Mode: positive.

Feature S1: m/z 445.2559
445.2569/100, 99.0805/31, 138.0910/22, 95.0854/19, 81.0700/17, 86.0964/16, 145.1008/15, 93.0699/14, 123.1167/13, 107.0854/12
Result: Fragments with one fitting formula: 145.1008 C11H13+, 138.0910 C8H12NO+, 123.1167 C9H15+, 107.0854 C8H11+, 99.0805 C6H11O+, 95.0854 C7H11+, 93.0699 C7H9+, 86.0964 C5H12N+, 81.0700 C6H9+. Possible markers: 86.0964 (leucine or isoleucine immonium). No formula scored well. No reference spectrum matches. It comes off at 256 s.

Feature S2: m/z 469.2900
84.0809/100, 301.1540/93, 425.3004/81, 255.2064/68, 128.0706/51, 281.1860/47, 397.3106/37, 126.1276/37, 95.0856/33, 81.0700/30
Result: Precursor loses CO2 to 425.3004. Fragments with one fitting formula: 128.0706 C6H10NO2+, 126.1276 C8H16N+, 95.0856 C7H11+, 84.0809 C5H10N+, 81.0700 C6H9+. Possible markers: 84.0809 (lysine or pipecolate immonium). Formula candidates: C24H41N2O7+ 0.33. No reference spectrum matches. It comes off at 256 s.

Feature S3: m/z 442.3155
371.2582/100 C24H35O3+, 389.2685/38 C24H37O4+, 177.0546/30 C10H9O3+, 353.2466/24 C24H33O2+, 372.2618/13, 95.0855/11 C7H11+, 335.2360/10, 109.1014/9 C8H13+, 147.1174/8 C11H15+, 107.0854/8 C8H11+
Result: [M+NH4]+ of C24H40O6; a weak lead is alpha-Phocaecholic acid, CC(CC(O)C(=O)O)C1CCC2C3C(O)CC4CC(O)CCC4(C)C3CC(O)C12C or something close to it. Likely class: Steroids and steroid derivatives. It comes off at 257 s.
Ranked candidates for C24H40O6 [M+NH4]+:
- alpha-Phocaecholic acid, CC(CC(O)C(=O)O)C1CCC2C3C(O)CC4CC(O)CCC4(C)C3CC(O)C12C: 0.30
- CC(CC(O)C(=O)O)C1CC(O)C2C3C(O)CC4CC(O)CCC4(C)C3CCC12C: 0.11
- 1b,3a,7b-Trihydroxy-5b-cholanoic acid, CC12CCC3C(C(O)CC4CC(O)CC(O)C43C)C1CCC2C(O)CCCC(=O)O: 0.08
- CC(CCC(=O)O)C1CCC2C3C(O)CC4CC(O)CCC4(CO)C3CC(O)C12C: 0.04
- CC(CCC(=O)O)C1(O)CCC2C3C(O)CC4CC(O)CCC4(C)C3CC(O)C21C: 0.03
- other: 0.44

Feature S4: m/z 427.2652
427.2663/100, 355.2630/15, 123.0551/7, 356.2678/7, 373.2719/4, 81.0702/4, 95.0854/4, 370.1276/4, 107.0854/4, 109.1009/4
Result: Fragments with one fitting formula: 123.0551 C6H7N2O+, 109.1009 C8H13+, 107.0854 C8H11+, 95.0854 C7H11+, 81.0702 C6H9+. No formula scored well. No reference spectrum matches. It comes off at 257 s.

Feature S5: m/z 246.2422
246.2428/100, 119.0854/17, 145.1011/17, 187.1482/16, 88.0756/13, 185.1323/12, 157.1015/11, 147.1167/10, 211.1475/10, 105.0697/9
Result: Tentative composition C14H32NO2+. It comes off at 258 s.

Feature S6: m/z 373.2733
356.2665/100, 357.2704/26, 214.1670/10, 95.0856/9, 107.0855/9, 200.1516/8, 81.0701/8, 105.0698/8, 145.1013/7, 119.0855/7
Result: Tentative composition C24H37O3+. Some main peaks are unassigned, so the spectrum may be mixed. It comes off at 260 s.

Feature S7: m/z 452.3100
452.3126/100 C24H42N3O5+ (precursor), 110.0713/52 C5H8N3+, 156.0767/27 C6H10N3O2+, 406.3059/25 C23H40N3O3+, 81.0701/11 C6H9+, 95.0492/10 C6H7O+, 95.0855/8 C7H11+, 71.0857/8 C5H11+, 95.0604/7 C5H7N2+, 57.0704/6 C4H9+
Result: C24H42N3O5+; most likely C24H41N3O5 as [M+H]+. No structure assigned. A better scan would help confirm this. It comes off at 260 s.
Ranked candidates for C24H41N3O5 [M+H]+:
- O=C(O)CCCCCCCCCCCCCCCCC(=O)NC(Cc1cnc[nH]1)C(=O)O (in silico): 0.17
- other: 0.83

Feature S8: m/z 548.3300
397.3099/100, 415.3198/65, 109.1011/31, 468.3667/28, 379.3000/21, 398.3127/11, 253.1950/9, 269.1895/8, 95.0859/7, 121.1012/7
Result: Fragments with one fitting formula: 121.1012 C9H13+, 109.1011 C8H13+, 95.0859 C7H11+. No formula scored well. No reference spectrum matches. It comes off at 260 s.

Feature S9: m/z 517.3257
127.0502/100 C5H7N2O2+, 264.1228/28 C14H18NO4+, 89.0596/24, 144.0807/17 C10H10N+, 81.0449/15 C4H5N2+, 133.0861/10, 95.0856/9 C7H11+, 298.1793/8 C19H24NO2+, 107.0855/8 C8H11+, 149.0960/8 C10H13O+
Result: Tentative composition C29H45N2O6+. Another ion of the same compound would help confirm this. It comes off at 261 s.

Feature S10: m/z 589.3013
464.2178/100 C26H30N3O5+, 465.2246/70 C26H31N3O5+•, 348.2070/47 C22H26N3O+, 346.1916/38 C22H24N3O+, 333.1838/29, 406.2115/25 C24H28N3O3+, 589.2992/22 C33H41N4O6+ (precursor), 421.2356/18, 392.1966/18 C23H26N3O3+, 299.1379/16 C17H19N2O3+
Result: C33H41N4O6+; most likely C33H40N4O6 as [M+H]+. No structure assigned. Likely class: Tetrapyrroles and derivatives. It comes off at 262 s.
Ranked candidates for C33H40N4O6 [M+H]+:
- CC=C1C(=CC2=NC(=Cc3[nH]c(CC4NC(=O)C(CC)=C4C)c(C)c3CCC(=O)O)C(CCC(=O)O)=C2C)NC(=O)C1C (in silico): 0.10
- other: 0.90

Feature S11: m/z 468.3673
427.2454/100, 397.3105/98 C27H41O2+, 415.3204/61 C27H43O3+, 109.1011/35 C8H13+, 379.2990/30 C27H39O+, 81.0701/30 C6H9+, 95.0854/28 C7H11+, 109.0645/19 C7H9O+, 107.0858/18 C8H11+, 428.2489/14
Result: C27H50NO5+; most likely C27H46O5 as [M+NH4]+. No structure assigned. Likely class: Steroids and steroid derivatives. It comes off at 262 s.

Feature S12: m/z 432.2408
146.0270/100 C5H8NO2S+, 293.2110/23 C18H29O3+, 100.0216/21 C4H6NS+, 228.1052/13 C11H18NO2S+, 85.0285/12 C4H5O2+, 432.2376/8 C21H38NO6S+ (precursor), 414.2326/8, 95.0855/7 C7H11+, 81.0699/6 C6H9+, 151.1117/5 C10H15O+
Result: C21H38NO6S+; most likely C21H37NO6S as [M+H]+. No structure assigned. A better scan would help confirm this. It comes off at 262 s.

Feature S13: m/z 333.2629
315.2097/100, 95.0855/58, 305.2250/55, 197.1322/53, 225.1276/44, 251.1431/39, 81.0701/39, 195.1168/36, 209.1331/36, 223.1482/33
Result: Tentative composition C18H37O5+. Another ion of the same compound would help confirm this. It comes off at 263 s.

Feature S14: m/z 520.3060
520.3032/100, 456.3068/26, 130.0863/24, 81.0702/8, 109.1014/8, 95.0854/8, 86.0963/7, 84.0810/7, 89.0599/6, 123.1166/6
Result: Fragments with one fitting formula: 130.0863 C6H12NO2+, 123.1166 C9H15+, 109.1014 C8H13+, 95.0854 C7H11+, 89.0599 C4H9O2+, 86.0963 C5H12N+, 84.0810 C5H10N+, 81.0702 C6H9+. Possible markers: 89.0599 (polyethylene glycol unit), 86.0963 (leucine or isoleucine immonium), 84.0810 (lysine or pipecolate immonium). No formula scored well. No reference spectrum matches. It comes off at 263 s.

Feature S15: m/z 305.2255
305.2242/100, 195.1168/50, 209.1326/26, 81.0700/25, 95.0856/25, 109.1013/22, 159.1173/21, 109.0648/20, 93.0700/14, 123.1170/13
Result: Formula candidates: C23H29+ 0.73. Assuming C23H29+: fragment formulas: 209.1326 C16H17+, 195.1168 C15H15+, 159.1173 C12H15+, 123.1170 C9H15+, 109.1013 C8H13+, 95.0856 C7H11+, 93.0700 C7H9+, 81.0700 C6H9+. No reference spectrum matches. It comes off at 264 s.

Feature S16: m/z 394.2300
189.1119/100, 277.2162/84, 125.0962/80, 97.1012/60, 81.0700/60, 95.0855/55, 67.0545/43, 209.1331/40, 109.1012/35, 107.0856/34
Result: Fragments with one fitting formula: 125.0962 C8H13O+, 109.1012 C8H13+, 107.0856 C8H11+, 97.1012 C7H13+, 95.0855 C7H11+, 81.0700 C6H9+, 67.0545 C5H7+. No formula scored well. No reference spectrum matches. It comes off at 264 s.

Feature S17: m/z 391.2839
355.2629/100 C24H35O2+, 373.2747/44 C24H37O3+, 354.2507/43, 159.1170/39 C12H15+, 147.1169/34 C11H15+, 372.2612/34, 81.0700/34 C6H9+, 107.0854/33 C8H11+, 95.0854/31 C7H11+, 145.1007/25 C11H13+
Result: C24H39O4+; most likely C24H38O4 as [M+H]+. No structure assigned. Likely class: Steroids and steroid derivatives. It comes off at 264 s.
Ranked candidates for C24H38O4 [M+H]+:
- CC(CCC(=O)O)C1CCC2C3CC(=O)C4CC(O)CCC4(C)C3CCC12C: 0.09
- 3beta,7beta-Dihydroxychol-5-en-24-oic Acid, CC(CCC(=O)O)C1CCC2C3C(O)C=C4CC(O)CCC4(C)C3CCC12C: 0.05
- other: 0.86

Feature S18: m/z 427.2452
427.2439/100 C24H36NaO5+ (precursor), 272.1857/72, 355.2617/16 C22H36NaO2+, 81.0700/14 C6H9+, 373.2690/14, 109.1013/14 C8H13+, 95.0854/13 C7H11+, 107.0856/12 C8H11+, 93.0699/11 C7H9+, 137.0963/11 C9H13O+
Result: The ion is C24H36NaO5+. Likely class: Steroids and steroid derivatives. Another ion of the same compound would help confirm this. It comes off at 265 s.

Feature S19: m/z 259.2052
259.2055/100 C18H27O+ (precursor), 149.0598/78, 121.0648/56 C8H9O+, 241.1951/40 C18H25+, 145.1011/33 C11H13+, 105.0699/29 C8H9+, 147.1169/27 C11H15+, 161.1325/26 C12H17+, 143.0856/24 C11H11+, 173.1327/23 C13H17+
Result: The ion is C18H27O+. It comes off at 265 s.

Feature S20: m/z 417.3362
302.1418/100, 399.3268/65 C27H43O2+, 381.3155/59 C27H41O+, 167.0703/58 C9H11O3+, 303.1450/51, 132.0115/42, 109.1012/30 C8H13+, 145.1014/26 C11H13+, 181.0500/24, 81.0700/24 C6H9+
Result: The ion is C27H45O3+. Likely class: Steroids and steroid derivatives. It comes off at 265 s.

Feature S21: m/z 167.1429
84.9598/100, 167.1431/87 C11H19O+ (precursor), 149.1325/65 C11H17+, 83.0857/41 C6H11+, 69.0702/41 C5H9+, 107.0855/33 C8H11+, 93.0699/29 C7H9+, 81.0701/23 C6H9+, 102.9703/19, 121.1012/17 C9H13+
Result: The ion is C11H19O+. It comes off at 266 s.

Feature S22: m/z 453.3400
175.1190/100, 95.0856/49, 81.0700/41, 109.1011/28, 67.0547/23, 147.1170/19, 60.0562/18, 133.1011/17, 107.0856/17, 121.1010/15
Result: Fragments with one fitting formula: 147.1170 C11H15+, 133.1011 C10H13+, 121.1010 C9H13+, 109.1011 C8H13+, 107.0856 C8H11+, 95.0856 C7H11+, 81.0700 C6H9+, 67.0547 C5H7+. No formula scored well. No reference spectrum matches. It comes off at 267 s.

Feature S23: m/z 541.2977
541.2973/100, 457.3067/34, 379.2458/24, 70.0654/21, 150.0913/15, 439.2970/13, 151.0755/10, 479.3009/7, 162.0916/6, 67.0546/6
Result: Precursor loses C6H10O5 to 379.2458. Fragments with one fitting formula: 151.0755 C9H11O2+, 150.0913 C9H12NO+, 70.0654 C4H8N+, 67.0546 C5H7+. Possible markers: 70.0654 (proline immonium). No formula scored well. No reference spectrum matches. It comes off at 267 s.

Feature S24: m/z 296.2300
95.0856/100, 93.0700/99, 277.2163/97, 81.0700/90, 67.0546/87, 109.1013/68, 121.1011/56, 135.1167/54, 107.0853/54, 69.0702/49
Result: The ion is C18H31O3+. What was isolated is the M+1 isotope of that ion. It comes off at 269 s.

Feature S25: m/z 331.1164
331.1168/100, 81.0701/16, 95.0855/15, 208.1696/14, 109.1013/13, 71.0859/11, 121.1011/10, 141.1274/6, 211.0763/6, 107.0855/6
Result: Fragments with one fitting formula: 141.1274 C9H17O+, 121.1011 C9H13+, 109.1013 C8H13+, 107.0855 C8H11+, 95.0855 C7H11+, 81.0701 C6H9+, 71.0859 C5H11+. No formula scored well. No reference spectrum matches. It comes off at 269 s.

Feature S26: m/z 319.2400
319.2421/100 C24H31+ (precursor), 209.1325/20 C16H17+, 223.1483/17 C17H19+, 263.1792/13 C20H23+, 159.1169/12 C12H15+, 211.1481/10 C16H19+, 237.1638/8 C18H21+, 107.0855/7 C8H11+, 121.1011/6 C9H13+, 95.0855/6 C7H11+
Result: Tentative composition C24H31+. It comes off at 271 s.

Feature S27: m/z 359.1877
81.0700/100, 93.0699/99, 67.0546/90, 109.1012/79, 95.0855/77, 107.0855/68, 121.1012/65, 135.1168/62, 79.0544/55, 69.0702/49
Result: Fragments with one fitting formula: 135.1168 C10H15+, 121.1012 C9H13+, 109.1012 C8H13+, 107.0855 C8H11+, 95.0855 C7H11+, 93.0699 C7H9+, 81.0700 C6H9+, 79.0544 C6H7+, 69.0702 C5H9+, 67.0546 C5H7+. Formula candidates: C18H31O5S+ 0.23; C21H28ClN2O+ 0.15. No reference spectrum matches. It comes off at 271 s.

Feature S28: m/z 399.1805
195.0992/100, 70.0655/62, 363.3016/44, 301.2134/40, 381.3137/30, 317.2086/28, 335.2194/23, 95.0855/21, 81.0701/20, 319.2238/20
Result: Precursor loses SO3 to 319.2238. Fragments with one fitting formula: 95.0855 C7H11+, 81.0701 C6H9+, 70.0655 C4H8N+. Possible markers: 70.0655 (proline immonium). No formula scored well. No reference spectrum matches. It comes off at 271 s.

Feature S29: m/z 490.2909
86.0965/100 C5H12N+, 234.1489/35 C14H20NO2+, 116.0706/31 C5H10NO2+, 262.1437/16 C15H20NO3+, 229.1553/8 C11H21N2O3+, 70.0654/6 C4H8N+, 84.0809/4, 69.0702/3, 95.0856/2, 107.0853/2
Result: Tentative composition C26H40N3O6+. Likely class: Carboxylic acids and derivatives. It comes off at 273 s.

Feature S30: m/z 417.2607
417.2614/100 C23H38NaO5+ (precursor), 216.1053/11, 167.0704/9 C9H11O3+, 181.0495/5 C9H9O4+, 230.1204/3, 217.1071/3, 95.0855/3 C7H11+, 81.0701/2 C6H9+, 170.0994/2, 173.0595/2 C11H9O2+
Result: Tentative composition C23H38NaO5+. It comes off at 274 s.

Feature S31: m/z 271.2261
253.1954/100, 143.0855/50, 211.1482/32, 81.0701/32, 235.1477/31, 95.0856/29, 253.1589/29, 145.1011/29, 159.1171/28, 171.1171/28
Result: The ion is C16H31O3+. A better scan would help confirm this. It comes off at 275 s.

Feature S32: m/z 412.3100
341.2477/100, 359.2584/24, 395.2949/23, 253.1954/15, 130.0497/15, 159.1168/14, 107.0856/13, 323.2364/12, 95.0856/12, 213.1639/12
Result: Fragments with one fitting formula: 159.1168 C12H15+, 130.0497 C5H8NO3+, 107.0856 C8H11+, 95.0856 C7H11+. No formula scored well. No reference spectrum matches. It comes off at 275 s.

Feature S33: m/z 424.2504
360.2534/100 C22H34NO3+, 243.2107/53 C18H27+, 424.2508/30 C23H38NO4S+ (precursor), 353.2478/26, 108.0477/22 C3H10NOS+, 371.2585/18, 361.2567/11, 335.2378/10, 135.1169/9 C10H15+, 95.0855/8 C7H11+
Result: C23H38NO4S+; most likely C23H37NO4S as [M+H]+. No structure assigned. It comes off at 275 s.

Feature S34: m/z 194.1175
194.1180/100 C11H16NO2+ (precursor), 152.1071/70 C9H14NO+, 135.0440/60 C8H7O2+, 180.1022/38 C10H14NO2+, 58.0656/16 C3H8N+, 133.1012/13 C10H13+, 135.1167/7 C10H15+, 93.0698/5 C7H9+, 179.0858/5, 81.0700/5 C6H9+
Result: Tentative composition C11H16NO2+. It comes off at 276 s.

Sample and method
Organism or sample type: Homo sapiens
MS platform: Q Exactive
Preparation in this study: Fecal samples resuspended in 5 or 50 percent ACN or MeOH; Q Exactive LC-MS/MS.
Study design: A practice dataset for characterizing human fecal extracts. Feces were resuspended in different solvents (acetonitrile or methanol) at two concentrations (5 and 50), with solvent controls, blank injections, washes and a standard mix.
Sample metadata: material: feces; extract: 5% methanol
Dataset: Fecal characterization test dataset
Accession: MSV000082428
